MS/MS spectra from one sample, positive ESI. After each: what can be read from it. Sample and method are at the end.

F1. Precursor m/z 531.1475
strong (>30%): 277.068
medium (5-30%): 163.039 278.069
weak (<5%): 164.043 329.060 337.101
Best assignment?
Tentative composition C24H28NaO12+. Elutes at 2.9 min.
Fragment ions: 277.068 C12H14NaO6+; 163.039 C9H7O3+

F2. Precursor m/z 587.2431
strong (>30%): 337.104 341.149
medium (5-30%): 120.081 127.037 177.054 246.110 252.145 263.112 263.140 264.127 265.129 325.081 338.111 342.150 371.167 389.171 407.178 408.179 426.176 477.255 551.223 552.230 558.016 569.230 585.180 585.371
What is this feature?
Neutral losses: H2O to 569.230, C6H12O6 to 407.178. Low-mass fragments fit 120.081 C8H10N+. Elutes at 3.0 min.

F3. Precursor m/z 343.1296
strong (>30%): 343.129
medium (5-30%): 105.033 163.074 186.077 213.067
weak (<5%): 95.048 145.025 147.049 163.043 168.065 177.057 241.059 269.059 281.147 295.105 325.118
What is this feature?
Tentative composition C13H24N2NaO5S+. The call may need more than this one scan. Elutes at 3.1 min.
Fragment ions: 343.129 C13H24N2NaO5S+ (precursor); 325.118 C13H22N2NaO4S+ (H2O lost); 281.147 C12H22N2NaO4+ (CH2OS lost); 213.067 C7H14N2NaO2S+; 186.077 C11H10N2O+•; 168.065 C8H10NO3+; 163.074 C10H11O2+; 105.033 C7H5O+

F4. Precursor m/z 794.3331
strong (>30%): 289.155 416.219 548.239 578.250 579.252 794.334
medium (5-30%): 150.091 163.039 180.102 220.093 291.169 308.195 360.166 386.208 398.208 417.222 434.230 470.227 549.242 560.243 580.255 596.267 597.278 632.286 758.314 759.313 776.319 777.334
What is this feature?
Neutral losses: H2O to 776.319, C12H20O10 to 470.227. Low-mass fragments fit 150.091 C9H12NO+. Elutes at 3.3 min.

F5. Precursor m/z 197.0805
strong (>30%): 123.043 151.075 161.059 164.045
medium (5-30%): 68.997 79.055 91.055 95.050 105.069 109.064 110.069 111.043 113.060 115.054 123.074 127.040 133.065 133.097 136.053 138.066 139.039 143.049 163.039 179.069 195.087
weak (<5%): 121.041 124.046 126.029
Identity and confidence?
Likely formula C10H12O4 ([M+H]+, ion C10H13O4+). Elutes at 3.6 min.
Fragment ions: 179.069 C10H11O3+ (H2O lost); 163.039 C9H7O3+ (CH6O lost); 161.059 C10H9O2+ (2 H2O lost); 151.075 C9H11O2+ (CH2O2 lost); 143.049 C10H7O+ (3 H2O lost); 139.039 C7H7O3+ (C3H6O lost); 133.065 C9H9O+ (CH2O2 + H2O lost); 127.040 C6H7O3+ (C4H6O lost); 115.054 C9H7+ (CH6O4 lost); 113.060 C6H9O2+ (C4H4O2 lost); 111.043 C6H7O2+ (C4H6O2 lost); 109.064 C7H9O+ (C3H4O3 lost); 105.069 C8H9+ (C2H4O4 lost); 95.050 C6H7O+; 91.055 C7H7+; 79.055 C6H7+; 68.997 C3HO2+
Chance of each structure for C10H12O4 [M+H]+: Phlorisobutyrophenone, CC(C)C(=O)c1c(O)cc(O)cc1O, p=0.24; 1-(2,4,6-trihydroxyphenyl)butan-1-one, CCCC(=O)c1c(O)cc(O)cc1O, p=0.12; 1-(2,4,6-trihydroxyphenyl)butan-2-one, CCC(=O)Cc1c(O)cc(O)cc1O, p=0.07; 2',4',5'-Trihydroxybutyrophenone, CCCC(=O)c1cc(O)c(O)cc1O, p=0.06; 1-(2,4-dihydroxy-6-methoxyphenyl)propan-1-one, CCC(=O)c1c(O)cc(O)cc1OC, p=0.05; other, p=0.46

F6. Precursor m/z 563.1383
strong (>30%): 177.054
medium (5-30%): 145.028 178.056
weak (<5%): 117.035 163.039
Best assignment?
Tentative composition C26H27O14+. Elutes at 3.7 min.
Fragment ions: 177.054 C10H9O3+; 145.028 C9H5O2+
Chance of each structure for C26H26O14 [M+H]+: COc1cc(C=CC(=O)OC(C(=O)O)C(O)C(OC(=O)C=Cc2ccc(O)c(OC)c2)C(O)C(=O)O)ccc1O, p=0.26; COc1cc(C=CC(=O)OC(C(=O)O)C(O)C(O)C(OC(=O)C=Cc2ccc(O)c(OC)c2)C(=O)O)ccc1O (in silico), p=0.09; other, p=0.65

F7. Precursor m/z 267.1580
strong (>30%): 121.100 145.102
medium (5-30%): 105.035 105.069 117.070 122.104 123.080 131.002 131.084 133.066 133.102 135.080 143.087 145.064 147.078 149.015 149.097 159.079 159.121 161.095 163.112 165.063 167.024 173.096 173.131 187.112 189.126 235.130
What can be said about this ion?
Tentative composition C15H23O4+. Elutes at 4.3 min.

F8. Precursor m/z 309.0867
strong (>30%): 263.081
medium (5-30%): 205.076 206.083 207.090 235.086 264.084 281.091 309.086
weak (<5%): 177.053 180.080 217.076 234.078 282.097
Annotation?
Likely Flazin, O=C(O)c1cc2c([nH]c3ccccc32)c(-c2ccc(CO)o2)n1 (C17H12N2O4, [M+H]+). Likely class: Harmala alkaloids. Elutes at 4.4 min.
Fragment ions: 309.086 C17H13N2O4+ (precursor); 281.091 C16H13N2O3+ (CO lost); 263.081 C16H11N2O2+ (CH2O2 lost); 235.086 C15H11N2O+ (C2H2O3 lost); 207.090 C14H11N2+; 206.083 C14H10N2+•; 205.076 C14H9N2+
Chance of each structure for C17H12N2O4 [M+H]+: Flazin, O=C(O)c1cc2c([nH]c3ccccc32)c(-c2ccc(CO)o2)n1, p=0.81; other, p=0.19

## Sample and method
Source given for the study: food metagenome
Instrument: maXis
Study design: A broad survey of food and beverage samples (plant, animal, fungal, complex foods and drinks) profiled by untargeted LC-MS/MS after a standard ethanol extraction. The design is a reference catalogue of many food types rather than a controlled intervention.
Food category: beverage_alcoholic
Setting: liquid
Method: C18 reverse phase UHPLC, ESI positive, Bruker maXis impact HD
Material: beverage
Extract: ethanol-water (9:1)
Dataset: GFOP - Food - Beverage - Data set 1
